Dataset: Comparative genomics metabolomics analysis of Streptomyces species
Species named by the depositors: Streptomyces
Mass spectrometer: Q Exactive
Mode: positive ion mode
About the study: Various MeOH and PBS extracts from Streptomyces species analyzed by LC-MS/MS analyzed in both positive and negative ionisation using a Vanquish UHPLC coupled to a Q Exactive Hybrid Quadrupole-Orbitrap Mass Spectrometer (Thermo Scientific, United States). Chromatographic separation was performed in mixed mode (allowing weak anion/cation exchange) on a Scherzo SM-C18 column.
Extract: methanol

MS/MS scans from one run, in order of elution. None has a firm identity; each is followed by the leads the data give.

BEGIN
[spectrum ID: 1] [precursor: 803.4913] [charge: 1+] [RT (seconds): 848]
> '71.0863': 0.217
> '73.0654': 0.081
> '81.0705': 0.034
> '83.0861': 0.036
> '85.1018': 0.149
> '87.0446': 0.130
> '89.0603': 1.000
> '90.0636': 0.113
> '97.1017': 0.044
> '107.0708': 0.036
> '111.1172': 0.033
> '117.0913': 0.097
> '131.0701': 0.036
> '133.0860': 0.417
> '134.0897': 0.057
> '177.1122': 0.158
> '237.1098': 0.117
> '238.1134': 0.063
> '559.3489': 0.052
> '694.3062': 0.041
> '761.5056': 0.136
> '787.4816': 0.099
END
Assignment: Ion C43H72NaO12+, likely [M+Na]+ of C43H72O12; structure open. This ion alone may not settle the call. (p = 0.77).
Assigned peaks: 71.0863: C5H11+; 73.0654: C4H9O+; 85.1018: C6H13+; 87.0446: C4H7O2+; 97.1017: C7H13+; 117.0913: C6H13O2+; 237.1098: C11H18NaO4+; 559.3489: C29H51O10+

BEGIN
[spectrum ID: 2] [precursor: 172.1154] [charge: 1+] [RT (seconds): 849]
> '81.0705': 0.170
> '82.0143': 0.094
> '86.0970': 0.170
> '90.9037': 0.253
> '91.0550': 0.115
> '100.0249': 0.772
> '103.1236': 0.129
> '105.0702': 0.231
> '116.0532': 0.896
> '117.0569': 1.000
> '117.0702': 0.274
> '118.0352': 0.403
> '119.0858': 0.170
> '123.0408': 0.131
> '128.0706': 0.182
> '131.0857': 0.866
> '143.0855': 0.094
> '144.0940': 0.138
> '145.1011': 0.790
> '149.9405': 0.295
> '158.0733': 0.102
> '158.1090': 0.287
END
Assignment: Tentative composition C9H18NS+. The call may need more than this one scan. Some main peaks are unassigned, so the spectrum may be mixed.

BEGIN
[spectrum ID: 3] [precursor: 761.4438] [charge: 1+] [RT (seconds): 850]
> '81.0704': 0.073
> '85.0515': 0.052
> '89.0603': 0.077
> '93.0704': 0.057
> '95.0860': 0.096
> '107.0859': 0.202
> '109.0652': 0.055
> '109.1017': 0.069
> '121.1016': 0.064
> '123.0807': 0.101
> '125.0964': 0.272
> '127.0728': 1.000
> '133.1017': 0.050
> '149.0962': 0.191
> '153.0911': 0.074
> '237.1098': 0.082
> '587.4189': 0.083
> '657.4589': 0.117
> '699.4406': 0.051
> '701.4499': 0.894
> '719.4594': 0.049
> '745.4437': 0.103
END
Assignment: Ion C40H66NaO12+, likely [M+Na]+ of C40H66O12; structure open. This ion alone may not settle the call. (p = 0.71).
Assigned peaks: 81.0704: C6H9+; 89.0603: C4H9O2+; 93.0704: C7H9+; 95.0860: C7H11+; 107.0859: C8H11+; 109.0652: C7H9O+; 109.1017: C8H13+; 121.1016: C9H13+; 123.0807: C8H11O+; 125.0964: C8H13O+; 127.0728: C5H12NaO2+; 133.1017: C10H13+; 149.0962: C10H13O+; 153.0911: C9H13O2+; 237.1098: C11H18NaO4+; 587.4189: C32H59O9+ (loss of C8H7NaO3); 657.4589: C36H65O10+ (loss of C4HNaO2); 701.4499: C37H65O12+ (loss of C3HNa)

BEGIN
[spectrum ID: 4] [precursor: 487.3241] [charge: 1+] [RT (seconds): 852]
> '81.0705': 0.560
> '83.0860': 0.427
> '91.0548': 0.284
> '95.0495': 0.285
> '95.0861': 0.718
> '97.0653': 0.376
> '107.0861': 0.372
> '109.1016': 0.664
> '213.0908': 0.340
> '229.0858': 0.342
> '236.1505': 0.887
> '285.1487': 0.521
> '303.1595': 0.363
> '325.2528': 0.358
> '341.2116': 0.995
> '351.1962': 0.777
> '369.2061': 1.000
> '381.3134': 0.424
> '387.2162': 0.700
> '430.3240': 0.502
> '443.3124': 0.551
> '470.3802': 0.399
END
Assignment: Low-mass fragments fit 109.1016 C8H13+, 107.0861 C8H11+, 97.0653 C6H9O+, 95.0861 C7H11+, 95.0495 C6H7O+, 91.0548 C7H7+, 83.0860 C6H11+, 81.0705 C6H9+.

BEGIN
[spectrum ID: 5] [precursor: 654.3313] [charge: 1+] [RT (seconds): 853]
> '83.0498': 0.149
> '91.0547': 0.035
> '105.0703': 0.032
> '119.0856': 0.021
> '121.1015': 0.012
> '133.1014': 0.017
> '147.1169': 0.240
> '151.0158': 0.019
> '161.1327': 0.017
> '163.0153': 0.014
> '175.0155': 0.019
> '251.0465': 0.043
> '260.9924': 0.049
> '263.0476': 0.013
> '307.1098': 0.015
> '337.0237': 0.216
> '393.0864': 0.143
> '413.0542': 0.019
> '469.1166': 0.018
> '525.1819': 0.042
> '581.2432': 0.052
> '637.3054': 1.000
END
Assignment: [M+NH4]+ of C33H50O8P2; best candidate, uncertain: CC(C)(C)c1ccc(OP2(=O)OCC3(CO2)COP(=O)(Oc2ccc(C(C)(C)C)cc2C(C)(C)C)OC3)c(C(C)(C)C)c1. (p = 0.60).
Assigned peaks: 83.0498: C5H7O+; 147.1169: C11H15+; 251.0465: C12H12O4P+; 260.9924: C5H11O8P2+; 337.0237: C11H15O8P2+; 393.0864: C15H23O8P2+; 525.1819: C25H35O8P2+ (loss of C8H19N); 581.2432: C29H43O8P2+ (loss of C4H11N); 637.3054: C33H51O8P2+ (loss of NH3)
Structure candidates for C33H50O8P2 [M+NH4]+, most likely first: CC(C)(C)c1ccc(OP2(=O)OCC3(CO2)COP(=O)(Oc2ccc(C(C)(C)C)cc2C(C)(C)C)OC3)c(C(C)(C)C)c1 0.60; none of these 0.40

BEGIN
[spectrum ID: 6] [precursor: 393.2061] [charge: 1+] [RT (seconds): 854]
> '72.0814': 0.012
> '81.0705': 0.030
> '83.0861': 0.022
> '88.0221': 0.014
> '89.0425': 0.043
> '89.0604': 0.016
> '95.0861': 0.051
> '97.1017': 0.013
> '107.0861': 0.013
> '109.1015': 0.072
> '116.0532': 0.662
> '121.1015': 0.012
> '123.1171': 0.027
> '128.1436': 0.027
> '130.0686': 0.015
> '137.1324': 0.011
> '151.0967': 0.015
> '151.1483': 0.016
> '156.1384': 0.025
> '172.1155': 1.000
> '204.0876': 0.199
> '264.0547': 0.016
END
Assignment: Ion C18H37N2OS3+, likely [M+H]+ of C18H36N2OS3; structure open. (p = 0.74).
Assigned peaks: 89.0425: C4H9S+; 95.0861: C7H11+; 109.1015: C8H13+; 116.0532: C5H10NS+; 172.1155: C9H18NS+; 204.0876: C9H18NS2+ (loss of C9H19NOS)
Structure candidates for C18H36N2OS3 [M+H]+, most likely first: CCCCN(CCCC)C(=O)SSC(=S)N(CCCC)CCCC (in silico) 0.10; CCCCN(CCCC)C(=S)S(=O)C(=S)N(CCCC)CCCC (in silico) 0.05; none of these 0.85

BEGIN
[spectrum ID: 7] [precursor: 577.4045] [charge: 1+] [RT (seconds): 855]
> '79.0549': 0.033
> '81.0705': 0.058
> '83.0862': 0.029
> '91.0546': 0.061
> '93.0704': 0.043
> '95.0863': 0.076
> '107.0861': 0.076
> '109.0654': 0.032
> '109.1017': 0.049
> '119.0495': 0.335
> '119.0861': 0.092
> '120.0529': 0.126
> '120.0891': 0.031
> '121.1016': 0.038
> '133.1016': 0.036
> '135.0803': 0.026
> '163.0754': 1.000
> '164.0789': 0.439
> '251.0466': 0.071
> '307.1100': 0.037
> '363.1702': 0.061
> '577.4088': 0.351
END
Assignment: Low-mass fragments fit 119.0861 C9H11+, 107.0861 C8H11+, 95.0863 C7H11+, 91.0546 C7H7+, 81.0705 C6H9+.

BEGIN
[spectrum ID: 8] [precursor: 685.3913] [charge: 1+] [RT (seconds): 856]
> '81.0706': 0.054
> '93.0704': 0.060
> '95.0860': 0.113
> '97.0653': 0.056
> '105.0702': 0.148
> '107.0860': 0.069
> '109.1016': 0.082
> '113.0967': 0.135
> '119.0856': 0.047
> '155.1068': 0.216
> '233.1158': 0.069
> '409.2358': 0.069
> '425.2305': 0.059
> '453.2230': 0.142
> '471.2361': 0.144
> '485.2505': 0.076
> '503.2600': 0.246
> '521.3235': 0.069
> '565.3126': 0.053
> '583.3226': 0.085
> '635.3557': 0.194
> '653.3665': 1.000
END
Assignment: Tentative composition C37H58NaO10+. A better scan would help confirm this. (p = 0.72).
Assigned peaks: 81.0706: C6H9+; 93.0704: C7H9+; 95.0860: C7H11+; 97.0653: C6H9O+; 105.0702: C8H9+; 107.0860: C8H11+; 109.1016: C8H13+; 113.0967: C7H13O+; 119.0856: C9H11+; 155.1068: C9H15O2+; 233.1158: C12H18NaO3+; 409.2358: C24H34NaO4+; 425.2305: C24H34NaO5+; 471.2361: C25H36NaO7+; 485.2505: C26H38NaO7+; 521.3235: C31H46NaO5+ (loss of C6H12O5); 653.3665: C36H54NaO9+ (loss of CH4O)

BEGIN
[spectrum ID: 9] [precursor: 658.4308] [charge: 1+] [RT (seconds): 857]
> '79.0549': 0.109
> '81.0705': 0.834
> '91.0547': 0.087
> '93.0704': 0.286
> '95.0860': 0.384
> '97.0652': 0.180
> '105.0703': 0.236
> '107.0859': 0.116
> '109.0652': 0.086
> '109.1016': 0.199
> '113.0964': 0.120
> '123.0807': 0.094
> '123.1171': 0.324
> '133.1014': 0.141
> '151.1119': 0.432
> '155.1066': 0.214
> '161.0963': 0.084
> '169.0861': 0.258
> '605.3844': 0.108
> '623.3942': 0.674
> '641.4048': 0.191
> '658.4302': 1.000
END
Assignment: Tentative composition C38H60NO8+. (p = 0.63).
Assigned peaks: 79.0549: C6H7+; 81.0705: C6H9+; 91.0547: C7H7+; 93.0704: C7H9+; 95.0860: C7H11+; 97.0652: C6H9O+; 105.0703: C8H9+; 107.0859: C8H11+; 109.0652: C7H9O+; 109.1016: C8H13+; 113.0964: C7H13O+; 123.0807: C8H11O+; 123.1171: C9H15+; 133.1014: C10H13+; 151.1119: C10H15O+; 155.1066: C9H15O2+; 161.0963: C11H13O+; 169.0861: C9H13O3+; 605.3844: C38H53O6+ (loss of 2 H2O + NH3); 623.3942: C38H55O7+ (loss of H2O + NH3); 641.4048: C38H57O8+ (loss of NH3); 658.4302: C38H60NO8+ (precursor)

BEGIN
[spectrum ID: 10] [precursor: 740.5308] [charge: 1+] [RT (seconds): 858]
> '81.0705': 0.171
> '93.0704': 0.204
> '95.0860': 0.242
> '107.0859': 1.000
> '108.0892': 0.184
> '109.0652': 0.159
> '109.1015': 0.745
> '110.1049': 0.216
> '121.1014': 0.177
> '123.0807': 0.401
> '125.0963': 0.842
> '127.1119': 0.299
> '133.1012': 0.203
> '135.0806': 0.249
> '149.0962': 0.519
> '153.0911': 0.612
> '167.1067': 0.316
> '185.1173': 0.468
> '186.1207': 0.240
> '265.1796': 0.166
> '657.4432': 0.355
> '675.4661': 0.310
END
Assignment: [M+NH4]+ of C41H70O10; a weak lead is Nigericin, (28S)-, COC1CC(CC2CCC(C)C(C(C)C(C)=O)O2)OC2(OC(C)(C3CCC(C)(C4OC(C5OC(O)(CO)C(C)CC5C)CC4C)O3)CC2C)C1C or something close to it. (p = 0.52).
Assigned peaks: 81.0705: C6H9+; 93.0704: C7H9+; 95.0860: C7H11+; 107.0859: C8H11+; 109.0652: C7H9O+; 109.1015: C8H13+; 121.1014: C9H13+; 123.0807: C8H11O+; 125.0963: C8H13O+; 127.1119: C8H15O+; 133.1012: C10H13+; 135.0806: C9H11O+; 149.0962: C10H13O+; 153.0911: C9H13O2+; 167.1067: C10H15O2+; 185.1173: C10H17O3+; 265.1796: C16H25O3+
Structure candidates for C41H70O10 [M+NH4]+, most likely first: Nigericin, (28S)-, COC1CC(CC2CCC(C)C(C(C)C(C)=O)O2)OC2(OC(C)(C3CCC(C)(C4OC(C5OC(O)(CO)C(C)CC5C)CC4C)O3)CC2C)C1C 0.10; Grisorixin methyl ester, COC(=O)C(C)C1OC(CC2CC(OC)C(C)C3(O2)OC(C)(C2CCC(C)(C4OC(C5OC(C)(O)C(C)CC5C)CC4C)O2)CC3C)CCC1C 0.03; none of these 0.87

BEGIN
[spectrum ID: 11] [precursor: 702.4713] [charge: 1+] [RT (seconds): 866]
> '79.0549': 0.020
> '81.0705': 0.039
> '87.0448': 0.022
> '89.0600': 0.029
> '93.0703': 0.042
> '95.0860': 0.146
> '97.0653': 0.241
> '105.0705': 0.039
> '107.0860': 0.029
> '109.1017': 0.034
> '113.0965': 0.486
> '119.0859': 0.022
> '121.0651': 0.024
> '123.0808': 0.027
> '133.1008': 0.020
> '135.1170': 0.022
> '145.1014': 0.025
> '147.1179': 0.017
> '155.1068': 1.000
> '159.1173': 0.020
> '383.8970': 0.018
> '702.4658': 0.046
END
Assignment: Low-mass fragments fit 155.1068 C9H15O2+, 113.0965 C7H13O+, 97.0653 C6H9O+, 95.0860 C7H11+. Formula candidates: C36H68N3O8S+ (95% of fragment height); C44H64NO6+ (95% of fragment height).

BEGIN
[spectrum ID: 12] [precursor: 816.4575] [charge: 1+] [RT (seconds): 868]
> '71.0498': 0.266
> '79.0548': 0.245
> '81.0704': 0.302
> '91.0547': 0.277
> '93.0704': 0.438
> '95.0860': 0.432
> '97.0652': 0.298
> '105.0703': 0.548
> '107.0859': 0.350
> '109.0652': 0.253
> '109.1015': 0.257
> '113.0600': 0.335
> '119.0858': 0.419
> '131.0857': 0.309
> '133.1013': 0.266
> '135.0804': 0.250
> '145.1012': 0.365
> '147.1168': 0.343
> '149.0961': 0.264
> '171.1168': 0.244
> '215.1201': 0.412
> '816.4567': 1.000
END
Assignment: Low-mass fragments fit 171.1168 C13H15+, 149.0961 C10H13O+, 147.1168 C11H15+, 145.1012 C11H13+, 135.0804 C9H11O+, 133.1013 C10H13+, 131.0857 C10H11+, 119.0858 C9H11+, 113.0600 C6H9O2+, 109.1015 C8H13+, 109.0652 C7H9O+, 107.0859 C8H11+, 105.0703 C8H9+, 97.0652 C6H9O+, 95.0860 C7H11+, 93.0704 C7H9+, 91.0547 C7H7+, 81.0704 C6H9+, 79.0548 C6H7+, 71.0498 C4H7O+.

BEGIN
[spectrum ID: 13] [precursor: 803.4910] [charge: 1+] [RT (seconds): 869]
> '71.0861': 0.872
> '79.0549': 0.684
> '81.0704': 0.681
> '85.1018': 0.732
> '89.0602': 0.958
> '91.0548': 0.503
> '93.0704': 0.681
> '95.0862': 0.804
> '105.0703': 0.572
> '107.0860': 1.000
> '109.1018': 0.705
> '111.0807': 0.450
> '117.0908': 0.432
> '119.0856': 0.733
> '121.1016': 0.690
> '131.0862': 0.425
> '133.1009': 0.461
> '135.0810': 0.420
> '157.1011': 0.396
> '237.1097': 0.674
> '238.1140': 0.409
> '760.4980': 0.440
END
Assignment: Ion C43H72NaO12+, likely [M+Na]+ of C43H72O12; structure open. This ion alone may not settle the call. (p = 0.79).
Assigned peaks: 71.0861: C5H11+; 79.0549: C6H7+; 81.0704: C6H9+; 85.1018: C6H13+; 91.0548: C7H7+; 93.0704: C7H9+; 95.0862: C7H11+; 105.0703: C8H9+; 107.0860: C8H11+; 109.1018: C8H13+; 111.0807: C7H11O+; 117.0908: C6H13O2+; 119.0856: C9H11+; 121.1016: C9H13+; 131.0862: C10H11+; 133.1009: C10H13+; 135.0810: C9H11O+; 157.1011: C12H13+; 237.1097: C11H18NaO4+

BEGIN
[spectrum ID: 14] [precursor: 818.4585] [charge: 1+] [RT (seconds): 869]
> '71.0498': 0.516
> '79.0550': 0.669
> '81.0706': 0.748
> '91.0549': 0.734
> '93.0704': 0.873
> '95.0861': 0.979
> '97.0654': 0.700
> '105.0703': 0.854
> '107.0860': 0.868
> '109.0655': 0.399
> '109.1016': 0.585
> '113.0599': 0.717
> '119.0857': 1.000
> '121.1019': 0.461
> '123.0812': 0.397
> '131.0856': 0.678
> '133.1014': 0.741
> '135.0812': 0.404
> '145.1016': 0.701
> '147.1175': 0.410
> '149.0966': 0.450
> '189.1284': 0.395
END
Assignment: Low-mass fragments fit 149.0966 C10H13O+, 147.1175 C11H15+, 145.1016 C11H13+, 135.0812 C9H11O+, 133.1014 C10H13+, 131.0856 C10H11+, 123.0812 C8H11O+, 121.1019 C9H13+, 119.0857 C9H11+, 113.0599 C6H9O2+, 109.1016 C8H13+, 109.0655 C7H9O+, 107.0860 C8H11+, 105.0703 C8H9+, 97.0654 C6H9O+, 95.0861 C7H11+, 93.0704 C7H9+, 91.0549 C7H7+, 81.0706 C6H9+, 79.0550 C6H7+, 71.0498 C4H7O+.

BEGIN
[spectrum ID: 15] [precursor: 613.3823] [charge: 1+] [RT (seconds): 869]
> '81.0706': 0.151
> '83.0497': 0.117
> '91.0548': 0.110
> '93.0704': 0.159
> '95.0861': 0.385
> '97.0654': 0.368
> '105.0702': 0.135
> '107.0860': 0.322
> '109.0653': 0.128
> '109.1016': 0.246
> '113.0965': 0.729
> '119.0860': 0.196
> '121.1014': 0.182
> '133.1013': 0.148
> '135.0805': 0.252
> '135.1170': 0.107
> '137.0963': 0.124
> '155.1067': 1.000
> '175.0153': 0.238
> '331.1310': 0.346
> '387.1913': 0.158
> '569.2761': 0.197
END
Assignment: Low-mass fragments fit 155.1067 C9H15O2+, 137.0963 C9H13O+, 135.1170 C10H15+, 135.0805 C9H11O+, 133.1013 C10H13+, 121.1014 C9H13+, 119.0860 C9H11+, 113.0965 C7H13O+, 109.1016 C8H13+, 109.0653 C7H9O+, 107.0860 C8H11+, 105.0702 C8H9+, 97.0654 C6H9O+, 95.0861 C7H11+, 93.0704 C7H9+, 91.0548 C7H7+, 83.0497 C5H7O+, 81.0706 C6H9+. Formula candidates: C33H54N2NaO7+ (96% of fragment height).

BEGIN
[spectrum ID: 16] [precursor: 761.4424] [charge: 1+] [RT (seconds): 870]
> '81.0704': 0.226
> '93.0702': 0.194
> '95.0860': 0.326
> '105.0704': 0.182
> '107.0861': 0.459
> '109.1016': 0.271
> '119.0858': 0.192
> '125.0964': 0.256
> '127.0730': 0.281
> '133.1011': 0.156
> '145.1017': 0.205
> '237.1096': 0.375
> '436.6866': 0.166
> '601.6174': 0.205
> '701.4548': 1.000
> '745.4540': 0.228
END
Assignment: Tentative composition C40H66NaO12+. This ion alone may not settle the call. (p = 0.74).
Assigned peaks: 81.0704: C6H9+; 93.0702: C7H9+; 95.0860: C7H11+; 105.0704: C8H9+; 107.0861: C8H11+; 109.1016: C8H13+; 119.0858: C9H11+; 125.0964: C8H13O+; 127.0730: C5H12NaO2+; 133.1011: C10H13+; 145.1017: C11H13+; 237.1096: C11H18NaO4+

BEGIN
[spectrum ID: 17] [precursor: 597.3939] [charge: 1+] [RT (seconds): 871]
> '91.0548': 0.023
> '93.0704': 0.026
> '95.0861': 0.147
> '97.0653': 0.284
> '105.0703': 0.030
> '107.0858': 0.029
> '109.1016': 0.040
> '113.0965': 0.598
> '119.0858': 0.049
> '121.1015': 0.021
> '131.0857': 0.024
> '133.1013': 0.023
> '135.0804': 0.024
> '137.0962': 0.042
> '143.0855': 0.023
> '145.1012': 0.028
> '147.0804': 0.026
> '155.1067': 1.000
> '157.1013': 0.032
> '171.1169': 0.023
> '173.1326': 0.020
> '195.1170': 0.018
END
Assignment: Formula candidates: C40H53O4+ (100% of fragment height). If right, neutral C40H52O4, [M+H]+. Under C40H53O4+: peaks explained: 155.1067 C9H15O2+, 137.0962 C9H13O+, 119.0858 C9H11+, 113.0965 C7H13O+, 109.1016 C8H13+, 97.0653 C6H9O+, 95.0861 C7H11+.

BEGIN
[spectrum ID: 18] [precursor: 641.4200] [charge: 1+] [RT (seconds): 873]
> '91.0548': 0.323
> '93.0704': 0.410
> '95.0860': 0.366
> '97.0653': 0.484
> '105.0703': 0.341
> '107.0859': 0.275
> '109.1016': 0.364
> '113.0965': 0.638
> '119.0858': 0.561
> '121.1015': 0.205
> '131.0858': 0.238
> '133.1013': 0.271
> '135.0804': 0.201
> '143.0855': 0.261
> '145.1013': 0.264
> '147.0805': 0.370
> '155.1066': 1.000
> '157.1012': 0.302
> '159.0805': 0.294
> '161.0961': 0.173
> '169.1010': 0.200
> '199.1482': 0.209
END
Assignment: [M+H]+ of C42H56O5; a weak lead is Crassostreaxanthin A acetate, CC(=O)CC1CC(C)C(C)(CC(=O)C(C)=CC=CC(C)=CC=CC=C(C)C=CC=C(C)C#CC2=C(C)CC(OC(C)=O)CC2(C)C)O1 or something close to it. Likely class: Prenol lipids. (p = 0.52).
Assigned peaks: 91.0548: C7H7+; 93.0704: C7H9+; 95.0860: C7H11+; 97.0653: C6H9O+; 105.0703: C8H9+; 107.0859: C8H11+; 109.1016: C8H13+; 113.0965: C7H13O+; 119.0858: C9H11+; 121.1015: C9H13+; 131.0858: C10H11+; 133.1013: C10H13+; 135.0804: C9H11O+; 143.0855: C11H11+; 145.1013: C11H13+; 147.0805: C10H11O+; 155.1066: C9H15O2+; 157.1012: C12H13+; 159.0805: C11H11O+; 161.0961: C11H13O+; 169.1010: C13H13+; 199.1482: C15H19+
Structure candidates, most likely first: Crassostreaxanthin A acetate, CC(=O)CC1CC(C)C(C)(CC(=O)C(C)=CC=CC(C)=CC=CC=C(C)C=CC=C(C)C#CC2=C(C)CC(OC(C)=O)CC2(C)C)O1 as [M+H]+ 0.29; Fucoxanthin, CC(=O)OC1CC(C)(C)C(=C=CC(C)=CC=CC(C)=CC=CC=C(C)C=CC=C(C)C(=O)CC23OC2(C)CC(O)CC3(C)C)C(C)(O)C1 as [M+H-H2O]+ 0.05; CC(=O)CC(O)CC(C)=C(C)CC(=O)C(C)=CC=CC(C)=CC=CC=C(C)C=CC=C(C)C#CC1=C(C)CC(OC(C)=O)CC1(C)C as [M+H]+ 0.03; none of these 0.63

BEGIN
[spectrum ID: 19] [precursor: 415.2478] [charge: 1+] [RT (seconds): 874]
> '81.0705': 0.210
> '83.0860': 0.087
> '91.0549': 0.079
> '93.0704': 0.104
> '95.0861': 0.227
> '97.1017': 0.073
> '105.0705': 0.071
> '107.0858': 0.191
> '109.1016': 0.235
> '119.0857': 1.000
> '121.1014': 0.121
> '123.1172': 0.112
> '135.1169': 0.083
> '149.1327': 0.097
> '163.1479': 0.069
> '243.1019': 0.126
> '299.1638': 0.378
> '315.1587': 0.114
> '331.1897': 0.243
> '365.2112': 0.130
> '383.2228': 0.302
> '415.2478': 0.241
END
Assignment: Tentative composition C25H35O5+. A better scan would help confirm this. (p = 0.82).
Assigned peaks: 81.0705: C6H9+; 83.0860: C6H11+; 91.0549: C7H7+; 93.0704: C7H9+; 95.0861: C7H11+; 97.1017: C7H13+; 105.0705: C8H9+; 107.0858: C8H11+; 109.1016: C8H13+; 119.0857: C9H11+; 121.1014: C9H13+; 123.1172: C9H15+; 135.1169: C10H15+; 149.1327: C11H17+; 163.1479: C12H19+; 243.1019: C15H15O3+ (loss of C10H20O2); 365.2112: C24H29O3+ (loss of CH6O2); 383.2228: C24H31O4+ (loss of CH4O); 415.2478: C25H35O5+ (precursor)

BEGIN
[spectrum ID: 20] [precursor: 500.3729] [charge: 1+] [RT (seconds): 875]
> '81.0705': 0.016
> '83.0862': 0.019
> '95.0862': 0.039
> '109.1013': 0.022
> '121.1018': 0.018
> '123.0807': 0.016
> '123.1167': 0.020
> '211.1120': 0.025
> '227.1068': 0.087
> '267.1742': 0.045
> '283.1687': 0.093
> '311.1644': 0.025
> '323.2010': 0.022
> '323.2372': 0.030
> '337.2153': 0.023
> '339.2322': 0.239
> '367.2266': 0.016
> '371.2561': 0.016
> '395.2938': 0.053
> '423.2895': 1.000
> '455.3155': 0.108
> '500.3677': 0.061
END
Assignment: Ion C31H50NO4+, likely [M+NH4]+ of C31H46O4; structure open. (p = 0.78).
Assigned peaks: 227.1068: C15H15O2+; 267.1742: C19H23O+; 339.2322: C23H31O2+ (loss of C8H19NO2); 423.2895: C28H39O3+ (loss of C3H11NO); 455.3155: C29H43O4+ (loss of C2H7N)

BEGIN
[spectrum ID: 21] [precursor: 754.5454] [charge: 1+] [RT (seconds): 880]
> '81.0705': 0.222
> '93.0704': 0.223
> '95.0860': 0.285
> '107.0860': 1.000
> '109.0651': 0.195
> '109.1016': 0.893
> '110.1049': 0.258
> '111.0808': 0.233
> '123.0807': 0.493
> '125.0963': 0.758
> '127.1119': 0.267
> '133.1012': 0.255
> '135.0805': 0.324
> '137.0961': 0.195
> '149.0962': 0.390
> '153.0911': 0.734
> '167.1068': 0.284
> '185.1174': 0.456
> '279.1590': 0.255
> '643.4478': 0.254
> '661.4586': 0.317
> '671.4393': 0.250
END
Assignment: Ion C42H76NO10+, likely [M+NH4]+ of C42H72O10; structure open. (p = 0.79).
Assigned peaks: 81.0705: C6H9+; 93.0704: C7H9+; 95.0860: C7H11+; 107.0860: C8H11+; 109.0651: C7H9O+; 109.1016: C8H13+; 111.0808: C7H11O+; 123.0807: C8H11O+; 125.0963: C8H13O+; 127.1119: C8H15O+; 133.1012: C10H13+; 135.0805: C9H11O+; 137.0961: C9H13O+; 149.0962: C10H13O+; 153.0911: C9H13O2+; 167.1068: C10H15O2+; 185.1174: C10H17O3+; 279.1590: C16H23O4+

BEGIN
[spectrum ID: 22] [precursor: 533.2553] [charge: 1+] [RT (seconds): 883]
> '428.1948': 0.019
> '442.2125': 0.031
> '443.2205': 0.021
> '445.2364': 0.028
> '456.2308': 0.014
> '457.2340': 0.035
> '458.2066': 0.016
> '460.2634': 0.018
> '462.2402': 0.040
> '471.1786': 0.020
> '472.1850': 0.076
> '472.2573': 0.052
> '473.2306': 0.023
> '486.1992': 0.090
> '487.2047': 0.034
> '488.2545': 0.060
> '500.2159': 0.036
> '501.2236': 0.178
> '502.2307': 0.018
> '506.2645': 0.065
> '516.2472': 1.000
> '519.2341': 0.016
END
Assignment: Tentative composition C33H33N4O3+. A better scan would help confirm this.
